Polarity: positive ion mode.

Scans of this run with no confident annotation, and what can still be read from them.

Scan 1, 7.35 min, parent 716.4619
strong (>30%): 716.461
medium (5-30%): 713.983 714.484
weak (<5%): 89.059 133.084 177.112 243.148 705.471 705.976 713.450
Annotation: Tentative composition C34H70NO12S+. This scan alone may not settle the call.

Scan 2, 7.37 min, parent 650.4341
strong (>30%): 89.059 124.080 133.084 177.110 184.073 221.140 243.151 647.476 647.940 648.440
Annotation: Small ions: 89.059 C4H9O2+. Often a marker: 89.059 (polyethylene glycol unit); isomers are possible.

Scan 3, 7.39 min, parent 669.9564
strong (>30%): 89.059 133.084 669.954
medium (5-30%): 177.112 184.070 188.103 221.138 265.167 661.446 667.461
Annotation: Unknown.

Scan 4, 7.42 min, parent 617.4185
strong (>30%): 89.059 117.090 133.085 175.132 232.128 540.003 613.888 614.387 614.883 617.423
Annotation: Small ions: 89.059 C4H9O2+. Often a marker: 89.059 (polyethylene glycol unit); isomers are possible.

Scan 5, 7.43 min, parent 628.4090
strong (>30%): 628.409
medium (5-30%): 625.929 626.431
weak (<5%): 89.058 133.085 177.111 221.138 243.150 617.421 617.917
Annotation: Tentative composition C30H62NO10S+. This scan alone may not settle the call.

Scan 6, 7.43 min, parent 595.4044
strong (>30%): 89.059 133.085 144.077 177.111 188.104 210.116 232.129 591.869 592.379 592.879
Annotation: Small ions: 144.077 C5H10N3O2+, 89.059 C4H9O2+. Often a marker: 89.059 (polyethylene glycol unit); isomers are possible.

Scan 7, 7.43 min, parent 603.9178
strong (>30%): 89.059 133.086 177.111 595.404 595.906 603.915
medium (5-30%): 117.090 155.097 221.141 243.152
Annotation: Small ions: 133.086 C6H13O3+. Often a marker: 133.086 (polyethylene glycol unit); isomers are possible.

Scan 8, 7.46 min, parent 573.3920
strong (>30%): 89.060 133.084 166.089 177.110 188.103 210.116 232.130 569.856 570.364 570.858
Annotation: No annotation.

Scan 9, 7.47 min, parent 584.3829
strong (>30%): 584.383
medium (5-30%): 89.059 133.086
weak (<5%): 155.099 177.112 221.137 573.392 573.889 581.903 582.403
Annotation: Small ions: 133.086 C6H13O3+. Often a marker: 133.086 (polyethylene glycol unit); isomers are possible.

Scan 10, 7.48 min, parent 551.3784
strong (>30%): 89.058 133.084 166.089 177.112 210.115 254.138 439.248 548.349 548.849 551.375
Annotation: No confident match or formula.

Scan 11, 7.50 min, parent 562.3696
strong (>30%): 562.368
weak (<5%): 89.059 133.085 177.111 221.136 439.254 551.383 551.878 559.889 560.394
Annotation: Small ions: 89.059 C4H9O2+. Often a marker: 89.059 (polyethylene glycol unit); isomers are possible.

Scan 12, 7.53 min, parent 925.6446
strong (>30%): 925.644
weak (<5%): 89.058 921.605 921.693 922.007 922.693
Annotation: Tentative composition C46H94NaO16+. Another ion of the same compound would help confirm this.

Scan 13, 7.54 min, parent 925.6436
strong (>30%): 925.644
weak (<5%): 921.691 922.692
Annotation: Tentative composition C46H94NaO16+. Another ion of the same compound would help confirm this.

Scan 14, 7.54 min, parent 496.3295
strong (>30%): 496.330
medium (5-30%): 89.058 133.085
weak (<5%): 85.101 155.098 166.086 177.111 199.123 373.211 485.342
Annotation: Small ions: 85.101 C6H13+.

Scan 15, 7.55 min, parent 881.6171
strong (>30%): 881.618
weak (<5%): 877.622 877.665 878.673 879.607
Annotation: Tentative composition C44H90NaO15+. Another ion of the same compound would help confirm this.

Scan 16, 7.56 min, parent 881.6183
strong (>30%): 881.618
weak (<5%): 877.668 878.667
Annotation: Tentative composition C44H90NaO15+. Another ion of the same compound would help confirm this.

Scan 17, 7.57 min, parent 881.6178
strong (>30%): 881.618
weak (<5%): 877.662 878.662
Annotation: The ion is C44H90NaO15+. Another ion of the same compound would help confirm this.

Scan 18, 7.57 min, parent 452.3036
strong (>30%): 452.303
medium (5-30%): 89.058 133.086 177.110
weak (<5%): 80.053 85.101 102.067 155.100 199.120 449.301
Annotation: Small ions: 133.086 C6H13O3+, 85.101 C6H13+. Often a marker: 133.086 (polyethylene glycol unit); isomers are possible.

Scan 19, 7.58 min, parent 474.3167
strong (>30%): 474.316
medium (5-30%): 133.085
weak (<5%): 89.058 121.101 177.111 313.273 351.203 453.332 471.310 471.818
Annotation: Small ions: 121.101 C9H13+.

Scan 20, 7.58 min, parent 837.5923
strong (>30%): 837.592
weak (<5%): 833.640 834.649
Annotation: Tentative composition C42H86NaO14+. Another ion of the same compound would help confirm this.

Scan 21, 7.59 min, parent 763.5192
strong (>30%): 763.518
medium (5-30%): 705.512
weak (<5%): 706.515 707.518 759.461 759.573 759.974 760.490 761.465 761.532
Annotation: Unassigned.

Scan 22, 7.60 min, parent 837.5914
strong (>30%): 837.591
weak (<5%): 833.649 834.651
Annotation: The ion is C42H86NaO14+. Another ion of the same compound would help confirm this.

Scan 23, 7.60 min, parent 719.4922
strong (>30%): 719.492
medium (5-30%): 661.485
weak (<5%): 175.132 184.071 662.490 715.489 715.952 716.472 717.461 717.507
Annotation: Tentative composition C36H72NaO12+.

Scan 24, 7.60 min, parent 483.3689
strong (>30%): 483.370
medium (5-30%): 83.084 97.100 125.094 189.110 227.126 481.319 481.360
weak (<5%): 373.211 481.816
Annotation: Unassigned.

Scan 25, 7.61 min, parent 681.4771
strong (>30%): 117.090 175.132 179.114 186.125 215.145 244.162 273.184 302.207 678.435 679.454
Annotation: Not annotated.

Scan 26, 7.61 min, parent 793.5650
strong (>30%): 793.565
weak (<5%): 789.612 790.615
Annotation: Tentative composition C40H82NaO13+. Another ion of the same compound would help confirm this.

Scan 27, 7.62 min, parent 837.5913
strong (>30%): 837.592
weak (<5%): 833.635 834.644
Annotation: Tentative composition C42H86NaO14+. Another ion of the same compound would help confirm this.

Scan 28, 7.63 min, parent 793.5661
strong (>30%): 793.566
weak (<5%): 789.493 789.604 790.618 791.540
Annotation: Tentative composition C40H82NaO13+. Another ion of the same compound would help confirm this.

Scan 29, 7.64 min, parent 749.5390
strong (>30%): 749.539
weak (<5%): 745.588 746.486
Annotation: Tentative composition C38H78NaO12+. Another ion of the same compound would help confirm this.

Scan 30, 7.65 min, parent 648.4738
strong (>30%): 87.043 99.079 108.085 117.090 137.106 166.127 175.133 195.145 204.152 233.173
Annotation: Unassigned.

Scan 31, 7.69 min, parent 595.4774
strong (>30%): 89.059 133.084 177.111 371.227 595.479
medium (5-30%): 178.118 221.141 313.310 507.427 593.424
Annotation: Tentative composition C32H67O9+. This scan alone may not settle the call.

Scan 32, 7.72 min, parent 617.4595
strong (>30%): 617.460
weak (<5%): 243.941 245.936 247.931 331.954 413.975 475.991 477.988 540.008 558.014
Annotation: Tentative composition C32H66NaO9+. Another ion of the same compound would help confirm this.

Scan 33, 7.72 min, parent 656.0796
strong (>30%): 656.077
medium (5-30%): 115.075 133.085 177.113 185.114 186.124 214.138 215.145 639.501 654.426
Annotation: No annotation.

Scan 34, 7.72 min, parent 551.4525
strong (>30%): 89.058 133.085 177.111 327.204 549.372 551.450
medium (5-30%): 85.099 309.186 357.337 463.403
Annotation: The ion is C30H63O8+. This scan alone may not settle the call.
